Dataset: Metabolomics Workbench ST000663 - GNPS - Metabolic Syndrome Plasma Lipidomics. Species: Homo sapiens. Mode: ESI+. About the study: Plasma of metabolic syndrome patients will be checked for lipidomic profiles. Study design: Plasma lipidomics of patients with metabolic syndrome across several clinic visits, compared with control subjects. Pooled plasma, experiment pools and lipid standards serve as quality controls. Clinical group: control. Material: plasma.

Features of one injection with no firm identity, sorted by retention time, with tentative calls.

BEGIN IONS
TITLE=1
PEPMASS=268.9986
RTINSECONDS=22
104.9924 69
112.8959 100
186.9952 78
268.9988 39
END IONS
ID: Reads as salt cluster ion (C6H9O6Na4+). (p = 0.97)

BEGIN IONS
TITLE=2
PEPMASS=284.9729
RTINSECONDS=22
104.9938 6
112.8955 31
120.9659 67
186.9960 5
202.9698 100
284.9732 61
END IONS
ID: Reads as inorganic or metal-containing ion. (p = 0.80)

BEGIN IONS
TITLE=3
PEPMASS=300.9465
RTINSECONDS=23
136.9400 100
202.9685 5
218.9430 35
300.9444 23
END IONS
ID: Reads as inorganic or metal-containing ion. (p = 0.80)

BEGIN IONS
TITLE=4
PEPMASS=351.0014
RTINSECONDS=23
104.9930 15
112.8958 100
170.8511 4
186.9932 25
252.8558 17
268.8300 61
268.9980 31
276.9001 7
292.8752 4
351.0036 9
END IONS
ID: Reads as inorganic or metal-containing ion. (p = 0.80)

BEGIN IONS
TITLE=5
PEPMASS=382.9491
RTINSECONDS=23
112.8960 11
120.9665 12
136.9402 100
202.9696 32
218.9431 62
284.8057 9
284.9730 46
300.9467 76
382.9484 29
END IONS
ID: Reads as inorganic or metal-containing ion. (p = 0.80)

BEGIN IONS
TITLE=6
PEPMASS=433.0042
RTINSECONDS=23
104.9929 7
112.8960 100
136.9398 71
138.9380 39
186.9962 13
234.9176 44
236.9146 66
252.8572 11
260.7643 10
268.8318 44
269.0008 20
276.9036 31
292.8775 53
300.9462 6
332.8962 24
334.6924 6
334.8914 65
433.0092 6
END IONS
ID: Reads as inorganic or metal-containing ion. (p = 0.80)

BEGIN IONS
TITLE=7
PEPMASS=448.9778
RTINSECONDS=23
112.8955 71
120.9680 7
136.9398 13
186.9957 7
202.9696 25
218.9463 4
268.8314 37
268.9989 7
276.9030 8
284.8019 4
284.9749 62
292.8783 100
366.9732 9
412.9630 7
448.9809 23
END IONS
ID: Reads as inorganic or metal-containing ion. (p = 0.80)

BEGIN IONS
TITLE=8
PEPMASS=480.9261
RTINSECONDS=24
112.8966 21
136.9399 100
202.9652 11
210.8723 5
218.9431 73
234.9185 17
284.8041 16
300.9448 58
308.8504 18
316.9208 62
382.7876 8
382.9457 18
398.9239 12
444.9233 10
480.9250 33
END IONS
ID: Reads as inorganic or metal-containing ion. (p = 0.80)

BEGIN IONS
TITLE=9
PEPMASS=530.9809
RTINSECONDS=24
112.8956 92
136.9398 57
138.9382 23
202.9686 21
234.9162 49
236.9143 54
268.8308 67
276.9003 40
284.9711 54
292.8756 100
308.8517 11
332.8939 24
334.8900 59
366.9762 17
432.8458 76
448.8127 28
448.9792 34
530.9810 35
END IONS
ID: Reads as inorganic or metal-containing ion. (p = 0.80)

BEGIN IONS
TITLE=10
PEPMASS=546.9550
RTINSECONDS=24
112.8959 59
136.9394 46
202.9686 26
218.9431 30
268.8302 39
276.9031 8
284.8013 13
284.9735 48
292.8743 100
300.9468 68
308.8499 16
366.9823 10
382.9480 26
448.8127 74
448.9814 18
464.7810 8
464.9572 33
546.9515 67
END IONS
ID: Reads as inorganic or metal-containing ion. (p = 0.80)

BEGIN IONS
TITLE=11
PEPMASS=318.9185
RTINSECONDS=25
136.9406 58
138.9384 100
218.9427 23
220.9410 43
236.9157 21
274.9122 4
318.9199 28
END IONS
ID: Reads as inorganic or metal-containing ion. (p = 0.80)

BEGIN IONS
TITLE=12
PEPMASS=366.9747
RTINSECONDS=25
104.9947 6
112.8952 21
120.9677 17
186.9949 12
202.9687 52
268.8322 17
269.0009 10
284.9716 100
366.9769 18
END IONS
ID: Reads as inorganic or metal-containing ion. (p = 0.80)

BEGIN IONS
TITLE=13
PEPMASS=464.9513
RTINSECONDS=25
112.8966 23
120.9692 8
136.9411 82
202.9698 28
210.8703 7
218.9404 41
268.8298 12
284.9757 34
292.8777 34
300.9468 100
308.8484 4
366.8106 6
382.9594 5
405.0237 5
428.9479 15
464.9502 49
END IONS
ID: Reads as inorganic or metal-containing ion. (p = 0.80)

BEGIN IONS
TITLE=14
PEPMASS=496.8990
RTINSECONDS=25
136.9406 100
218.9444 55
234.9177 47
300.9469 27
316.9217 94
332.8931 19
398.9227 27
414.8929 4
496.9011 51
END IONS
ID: Reads as inorganic or metal-containing ion. (p = 0.80)

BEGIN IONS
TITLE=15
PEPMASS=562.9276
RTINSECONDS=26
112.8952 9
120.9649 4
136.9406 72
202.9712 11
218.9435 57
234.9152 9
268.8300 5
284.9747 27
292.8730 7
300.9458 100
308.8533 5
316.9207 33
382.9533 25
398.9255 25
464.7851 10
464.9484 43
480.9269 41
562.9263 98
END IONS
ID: Reads as inorganic or metal-containing ion. (p = 0.80)

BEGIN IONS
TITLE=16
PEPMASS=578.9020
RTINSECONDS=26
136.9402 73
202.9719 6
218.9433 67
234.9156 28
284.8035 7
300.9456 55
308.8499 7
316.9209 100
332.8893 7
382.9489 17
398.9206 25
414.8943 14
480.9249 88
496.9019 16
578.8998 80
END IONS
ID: Reads as inorganic or metal-containing ion. (p = 0.80)

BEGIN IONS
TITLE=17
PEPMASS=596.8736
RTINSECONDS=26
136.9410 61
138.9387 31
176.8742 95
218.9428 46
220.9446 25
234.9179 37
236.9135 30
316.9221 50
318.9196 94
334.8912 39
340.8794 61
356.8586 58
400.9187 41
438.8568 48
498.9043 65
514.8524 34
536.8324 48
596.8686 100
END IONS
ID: Reads as inorganic or metal-containing ion. This scan alone may not settle the call. (p = 0.78)

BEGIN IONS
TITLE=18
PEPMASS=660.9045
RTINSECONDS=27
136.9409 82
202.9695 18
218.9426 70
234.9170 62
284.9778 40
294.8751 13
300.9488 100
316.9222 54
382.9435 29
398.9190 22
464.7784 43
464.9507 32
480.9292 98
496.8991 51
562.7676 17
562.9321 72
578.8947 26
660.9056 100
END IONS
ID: Reads as inorganic or metal-containing ion. (p = 0.80)

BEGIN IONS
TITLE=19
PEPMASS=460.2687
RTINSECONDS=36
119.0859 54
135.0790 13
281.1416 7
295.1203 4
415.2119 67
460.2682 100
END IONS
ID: Tentative composition C26H38NO6+. (p = 0.59).
Assigned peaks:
460.2682 precursor
415.2119 C24H31O6+ (loss of C2H7N)
281.1416 C18H19NO2+•
119.0859 C9H11+

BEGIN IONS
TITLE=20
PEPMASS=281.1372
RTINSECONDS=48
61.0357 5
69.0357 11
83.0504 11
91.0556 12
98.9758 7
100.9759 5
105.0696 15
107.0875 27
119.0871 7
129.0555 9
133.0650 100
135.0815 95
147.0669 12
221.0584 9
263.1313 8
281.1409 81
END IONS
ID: Small ions: 147.0669 C7H7N4+, 129.0555 C6H9O3+, 105.0696 C8H9+. Tentative formulas, best first: C15H21O5+ (38% of fragment height).

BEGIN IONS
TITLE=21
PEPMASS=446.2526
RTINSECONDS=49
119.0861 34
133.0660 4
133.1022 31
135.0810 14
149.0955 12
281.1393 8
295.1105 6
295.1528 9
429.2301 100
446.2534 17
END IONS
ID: Ion C25H36NO6+, likely [M+NH4]+ of C25H32O6; structure open. This scan alone may not settle the call. (p = 0.81).
Assigned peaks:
446.2534 precursor
429.2301 C25H33O6+ (loss of NH3)
281.1393 C15H21O5+ (loss of C10H15NO)
149.0955 C10H13O+
135.0810 C9H11O+
133.1022 C10H13+
133.0660 C9H9O+
119.0861 C9H11+
Structure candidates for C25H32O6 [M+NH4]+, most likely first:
0.11 Cc1ccc(C2OC(C(O)CO)C3OC(c4ccc(C)c(C)c4)OC(C)C3O2)cc1C
0.07 Cc1ccc(C2OC3COC(c4ccc(C(C)C)cc4)OC3C(C(O)CO)O2)cc1C
0.04 Cc1ccc(C2OCC3OC(c4ccc(C(C)C)cc4)OC(C(O)CO)C3O2)cc1C
0.78 other

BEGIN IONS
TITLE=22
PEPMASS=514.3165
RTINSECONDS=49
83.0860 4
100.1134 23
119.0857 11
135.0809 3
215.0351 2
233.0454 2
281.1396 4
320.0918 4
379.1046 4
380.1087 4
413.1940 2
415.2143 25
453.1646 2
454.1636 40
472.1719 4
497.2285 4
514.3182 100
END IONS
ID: Small ions: 135.0809 C9H11O+, 119.0857 C9H11+, 83.0860 C6H11+.

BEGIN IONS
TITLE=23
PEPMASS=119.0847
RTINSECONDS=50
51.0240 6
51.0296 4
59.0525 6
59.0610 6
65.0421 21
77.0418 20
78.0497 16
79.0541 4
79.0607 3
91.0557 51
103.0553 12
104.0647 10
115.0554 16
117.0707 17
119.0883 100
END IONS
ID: Small ions: 117.0707 C9H9+.

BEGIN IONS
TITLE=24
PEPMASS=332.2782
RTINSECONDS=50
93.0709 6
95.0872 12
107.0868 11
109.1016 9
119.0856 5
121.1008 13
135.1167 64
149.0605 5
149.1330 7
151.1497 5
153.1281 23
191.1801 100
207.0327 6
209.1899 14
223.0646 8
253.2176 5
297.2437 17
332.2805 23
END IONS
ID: Ion C18H38NO4+, likely [M+NH4]+ of C18H34O4; structure open.

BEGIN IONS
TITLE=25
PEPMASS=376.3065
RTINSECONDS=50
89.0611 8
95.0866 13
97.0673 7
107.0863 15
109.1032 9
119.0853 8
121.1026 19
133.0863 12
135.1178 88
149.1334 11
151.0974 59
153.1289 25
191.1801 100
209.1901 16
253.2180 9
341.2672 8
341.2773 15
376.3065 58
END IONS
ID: Tentative composition C20H42NO5+. (p = 0.75).
Assigned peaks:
376.3065 precursor
191.1801 C14H23+ (loss of C6H19NO5)
151.0974 C6H15O4+
149.1334 C11H17+
135.1178 C10H15+
119.0853 C9H11+
107.0863 C8H11+
95.0866 C7H11+
